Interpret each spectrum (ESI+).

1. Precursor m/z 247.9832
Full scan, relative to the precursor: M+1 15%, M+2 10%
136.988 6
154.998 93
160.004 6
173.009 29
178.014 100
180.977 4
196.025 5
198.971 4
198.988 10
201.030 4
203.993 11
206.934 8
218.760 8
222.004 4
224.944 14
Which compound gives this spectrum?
Precursor loses CO2 to 203.993. By mass alone: 173.009 C6H5O6+. Retention 1064 s. CE 35.

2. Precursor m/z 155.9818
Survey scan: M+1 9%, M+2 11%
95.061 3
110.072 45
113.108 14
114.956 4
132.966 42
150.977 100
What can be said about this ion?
Reads as inorganic or metal-containing ion. Confidence 0.80. Retention 1064 s. CE 35.

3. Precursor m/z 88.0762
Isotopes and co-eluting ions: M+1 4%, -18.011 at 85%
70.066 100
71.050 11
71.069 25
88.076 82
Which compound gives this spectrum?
Precursor loses NH3 to 71.050, H2O to 70.066. Retention 1066 s. CE 35.

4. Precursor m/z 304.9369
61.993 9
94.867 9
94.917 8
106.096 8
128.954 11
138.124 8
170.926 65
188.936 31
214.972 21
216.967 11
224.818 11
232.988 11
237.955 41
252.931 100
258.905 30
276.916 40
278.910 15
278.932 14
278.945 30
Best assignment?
Reads as inorganic or metal-containing ion. Confidence 0.80. The spectrum may be mixed. Retention 1066 s. CE 35.

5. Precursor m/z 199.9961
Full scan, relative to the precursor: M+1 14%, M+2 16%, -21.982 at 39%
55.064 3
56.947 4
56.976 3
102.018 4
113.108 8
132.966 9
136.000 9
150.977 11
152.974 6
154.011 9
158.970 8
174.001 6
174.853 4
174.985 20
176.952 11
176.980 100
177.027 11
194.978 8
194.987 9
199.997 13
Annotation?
Reads as inorganic or metal-containing ion. Confidence 0.80. Retention 1067 s. CE 35.

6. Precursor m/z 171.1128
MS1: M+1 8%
72.045 12 (C3H6NO+ loss of C5H9NO)
83.086 4 (C6H11+ loss of C2H4N2O2)
86.061 2 (C4H8NO+ loss of C4H7NO)
89.072 19 (C3H9N2O+ loss of C5H6O)
125.108 57 (C7H13N2+ loss of CH2O2)
130.933 2
148.944 5
154.086 2
171.113 100 (precursor)
What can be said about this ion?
Ion C8H15N2O2+, likely [M+H]+ of C8H14N2O2; structure open. Class: Carboxylic acids and derivatives. Confidence 0.83. Retention 1068 s. CE 35.

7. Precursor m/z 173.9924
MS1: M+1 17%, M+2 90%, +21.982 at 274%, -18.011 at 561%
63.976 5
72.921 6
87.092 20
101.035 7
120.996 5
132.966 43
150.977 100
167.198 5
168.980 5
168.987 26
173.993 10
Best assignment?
Reads as inorganic or metal-containing ion. Confidence 0.80. Retention 1069 s. CE 35.

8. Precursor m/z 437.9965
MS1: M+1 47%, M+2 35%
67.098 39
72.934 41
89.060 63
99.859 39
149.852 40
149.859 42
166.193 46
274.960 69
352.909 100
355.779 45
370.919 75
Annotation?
Reads as inorganic or metal-containing ion. Confidence 0.65. Retention 1070 s. CE 35.

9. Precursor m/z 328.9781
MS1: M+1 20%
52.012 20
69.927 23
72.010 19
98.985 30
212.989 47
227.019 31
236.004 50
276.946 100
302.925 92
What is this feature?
Reads as inorganic or metal-containing ion. Confidence 0.80. Retention 1071 s. CE 35.

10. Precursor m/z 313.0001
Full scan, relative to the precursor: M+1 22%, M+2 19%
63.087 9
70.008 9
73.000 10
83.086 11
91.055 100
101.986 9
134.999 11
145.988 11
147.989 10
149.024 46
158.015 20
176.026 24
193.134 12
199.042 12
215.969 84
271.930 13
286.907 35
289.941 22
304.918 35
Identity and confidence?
By mass alone: 91.055 C7H7+, 83.086 C6H11+. Commonly read as 91.055 (benzyl or tropylium), though other structures fit. Retention 1072 s. CE 35.

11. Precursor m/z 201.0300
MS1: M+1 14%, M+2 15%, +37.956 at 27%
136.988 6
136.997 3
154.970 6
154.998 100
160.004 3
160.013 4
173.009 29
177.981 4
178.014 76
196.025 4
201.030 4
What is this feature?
Reads as magnesium adduct ion (MgC6H11NO3S+). Confidence 0.65. Retention 1073 s. CE 35.

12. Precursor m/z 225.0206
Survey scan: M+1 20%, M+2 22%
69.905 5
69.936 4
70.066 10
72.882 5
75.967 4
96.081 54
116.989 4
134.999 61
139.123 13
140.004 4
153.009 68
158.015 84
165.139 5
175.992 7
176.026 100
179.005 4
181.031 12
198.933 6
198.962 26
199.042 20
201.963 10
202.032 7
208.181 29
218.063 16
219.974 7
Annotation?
Precursor loses CO2 to 181.031. Retention 1078 s. CE 35.

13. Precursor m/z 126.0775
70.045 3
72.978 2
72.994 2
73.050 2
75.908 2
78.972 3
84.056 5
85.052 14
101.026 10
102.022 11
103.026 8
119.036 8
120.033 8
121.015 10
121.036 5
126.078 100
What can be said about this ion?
Composition C4H8N5+; not identified further. Retention 1081 s. CE 35.

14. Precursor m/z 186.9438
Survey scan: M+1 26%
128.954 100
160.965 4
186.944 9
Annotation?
Reads as inorganic or metal-containing ion. Confidence 0.80. Retention 1081 s. CE 35.

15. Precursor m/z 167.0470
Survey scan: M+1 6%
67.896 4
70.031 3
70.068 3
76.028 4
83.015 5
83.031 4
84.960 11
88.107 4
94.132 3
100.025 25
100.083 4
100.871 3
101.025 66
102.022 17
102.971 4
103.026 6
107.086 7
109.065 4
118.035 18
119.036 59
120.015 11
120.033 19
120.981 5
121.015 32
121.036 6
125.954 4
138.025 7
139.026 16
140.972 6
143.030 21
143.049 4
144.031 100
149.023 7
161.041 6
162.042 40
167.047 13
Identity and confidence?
No annotation. Retention 1082 s. CE 35.

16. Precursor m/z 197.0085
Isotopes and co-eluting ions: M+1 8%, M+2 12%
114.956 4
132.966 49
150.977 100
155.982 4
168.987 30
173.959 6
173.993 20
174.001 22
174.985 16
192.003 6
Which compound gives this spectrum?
Reads as inorganic or metal-containing ion. Confidence 0.80. Retention 1083 s. CE 35.

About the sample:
MS platform: Q Exactive
Material: standard mix of compounds in water
Method: HILIC positive mode DDA
Run type: standard
Run details: chromatography: HILIC; SeQuant ZIC- pHILIC (150 x 2.1mm,5um); sample source: Standards
Dataset: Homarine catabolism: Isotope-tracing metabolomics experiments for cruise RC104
